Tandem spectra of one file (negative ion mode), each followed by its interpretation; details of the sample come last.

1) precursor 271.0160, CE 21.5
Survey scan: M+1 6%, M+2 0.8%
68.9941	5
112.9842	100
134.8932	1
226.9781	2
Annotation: Likely inorganic or metal-containing ion. It comes off at 2273 s.

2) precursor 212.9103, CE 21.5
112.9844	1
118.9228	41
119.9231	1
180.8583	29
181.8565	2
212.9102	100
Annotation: Likely inorganic or metal-containing ion. It comes off at 2273 s.

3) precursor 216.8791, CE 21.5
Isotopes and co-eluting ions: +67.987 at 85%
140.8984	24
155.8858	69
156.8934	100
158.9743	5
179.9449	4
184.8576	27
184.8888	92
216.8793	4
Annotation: Likely inorganic or metal-containing ion. It comes off at 2273 s.

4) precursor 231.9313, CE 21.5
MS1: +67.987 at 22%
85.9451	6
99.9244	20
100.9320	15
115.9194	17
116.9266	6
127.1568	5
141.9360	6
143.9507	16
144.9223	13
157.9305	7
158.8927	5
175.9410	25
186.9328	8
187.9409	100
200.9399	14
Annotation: Likely inorganic or metal-containing ion. It comes off at 2274 s.

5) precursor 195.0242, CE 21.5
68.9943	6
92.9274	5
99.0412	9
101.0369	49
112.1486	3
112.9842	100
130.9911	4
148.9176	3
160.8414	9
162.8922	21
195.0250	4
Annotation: Likely inorganic or metal-containing ion. The spectrum may be mixed. It comes off at 2274 s.

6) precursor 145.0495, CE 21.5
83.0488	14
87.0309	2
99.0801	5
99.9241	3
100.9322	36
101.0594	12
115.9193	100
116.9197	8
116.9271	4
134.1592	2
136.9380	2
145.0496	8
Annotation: Likely inorganic or metal-containing ion. The spectrum may be mixed. It comes off at 2274 s.

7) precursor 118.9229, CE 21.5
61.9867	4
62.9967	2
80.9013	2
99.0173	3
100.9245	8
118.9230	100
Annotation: Likely inorganic or metal-containing ion. The spectrum may be mixed. It comes off at 2275 s.

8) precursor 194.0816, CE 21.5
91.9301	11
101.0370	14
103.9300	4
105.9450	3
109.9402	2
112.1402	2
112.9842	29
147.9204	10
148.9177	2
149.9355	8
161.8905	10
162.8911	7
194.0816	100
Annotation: Likely inorganic or metal-containing ion. The spectrum may be mixed. It comes off at 2275 s.

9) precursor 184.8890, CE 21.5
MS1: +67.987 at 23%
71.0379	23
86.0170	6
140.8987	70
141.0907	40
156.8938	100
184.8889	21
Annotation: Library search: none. No formula scored well. Precursor loses CO to 156.8938, CO2 to 140.8987. It comes off at 2275 s.

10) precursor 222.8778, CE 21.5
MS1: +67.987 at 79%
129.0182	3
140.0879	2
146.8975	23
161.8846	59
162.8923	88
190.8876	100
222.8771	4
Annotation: Likely inorganic or metal-containing ion. It comes off at 2276 s.

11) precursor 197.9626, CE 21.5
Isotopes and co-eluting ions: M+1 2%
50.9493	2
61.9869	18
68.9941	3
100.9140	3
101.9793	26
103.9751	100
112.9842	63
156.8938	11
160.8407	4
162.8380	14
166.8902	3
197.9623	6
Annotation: Likely inorganic or metal-containing ion. It comes off at 2276 s.

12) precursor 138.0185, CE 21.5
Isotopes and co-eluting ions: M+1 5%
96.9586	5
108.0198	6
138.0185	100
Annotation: Likely inorganic or metal-containing ion. This scan alone may not settle the call. It comes off at 2276 s.

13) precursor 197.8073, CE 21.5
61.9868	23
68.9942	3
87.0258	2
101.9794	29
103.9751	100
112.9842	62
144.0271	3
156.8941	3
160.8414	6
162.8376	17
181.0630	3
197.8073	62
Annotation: Likely inorganic or metal-containing ion. The spectrum may be mixed. It comes off at 2276 s.

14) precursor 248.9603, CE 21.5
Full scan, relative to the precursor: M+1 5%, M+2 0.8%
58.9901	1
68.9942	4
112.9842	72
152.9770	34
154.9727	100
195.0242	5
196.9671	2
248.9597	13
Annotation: Likely inorganic or metal-containing ion. It comes off at 2277 s.

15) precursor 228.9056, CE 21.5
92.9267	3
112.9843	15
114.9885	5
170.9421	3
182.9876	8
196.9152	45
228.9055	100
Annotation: Likely inorganic or metal-containing ion. It comes off at 2277 s.

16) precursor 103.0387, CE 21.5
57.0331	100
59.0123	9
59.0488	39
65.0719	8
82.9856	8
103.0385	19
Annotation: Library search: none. No formula scored well. Precursor loses CO2 to 59.0488, CH2O2 to 57.0331. It comes off at 2277 s.

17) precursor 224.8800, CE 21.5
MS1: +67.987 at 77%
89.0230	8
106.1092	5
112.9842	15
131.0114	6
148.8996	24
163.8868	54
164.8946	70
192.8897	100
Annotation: Likely inorganic or metal-containing ion. It comes off at 2277 s.

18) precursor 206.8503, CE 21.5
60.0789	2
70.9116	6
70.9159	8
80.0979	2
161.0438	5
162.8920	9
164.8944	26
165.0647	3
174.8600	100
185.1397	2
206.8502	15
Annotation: Likely inorganic or metal-containing ion. The spectrum may be mixed. It comes off at 2277 s.

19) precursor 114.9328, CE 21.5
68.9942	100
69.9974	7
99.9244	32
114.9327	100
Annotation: Likely inorganic or metal-containing ion. This scan alone may not settle the call. The spectrum may be mixed. It comes off at 2277 s.

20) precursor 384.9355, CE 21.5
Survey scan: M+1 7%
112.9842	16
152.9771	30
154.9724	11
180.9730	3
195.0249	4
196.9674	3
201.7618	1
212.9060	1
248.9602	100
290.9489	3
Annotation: Likely inorganic or metal-containing ion. It comes off at 2277 s.

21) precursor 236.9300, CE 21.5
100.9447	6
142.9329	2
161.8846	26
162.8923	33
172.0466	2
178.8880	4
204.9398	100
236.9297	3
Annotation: Likely inorganic or metal-containing ion. It comes off at 2278 s.

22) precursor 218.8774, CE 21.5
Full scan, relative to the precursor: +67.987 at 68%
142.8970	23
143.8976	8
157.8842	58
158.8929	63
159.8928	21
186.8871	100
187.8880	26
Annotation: Likely inorganic or metal-containing ion. It comes off at 2278 s.

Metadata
Organism: Solanum lycopersicum
Mass spectrometer: Thermo Q Exactive Plus Orbitrap
Extract: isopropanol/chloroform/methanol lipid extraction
Material: roots
Treatment: control (no waterlogging)
Method: C30 reversed phase, negative mode
Strain: Moneymaker
Sample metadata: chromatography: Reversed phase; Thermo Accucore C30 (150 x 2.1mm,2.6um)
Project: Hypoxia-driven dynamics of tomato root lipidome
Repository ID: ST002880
